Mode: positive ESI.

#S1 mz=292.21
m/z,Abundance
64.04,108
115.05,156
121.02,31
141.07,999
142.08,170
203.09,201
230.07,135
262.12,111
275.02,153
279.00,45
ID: Best ion formula, uncertain: C21H26N+. Retention 6.3 min.

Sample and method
MS platform: maXis
Run details: dose: 10 µM; extract: methanol; run type: standard
Data set: NIH Pharmacologically Active Library
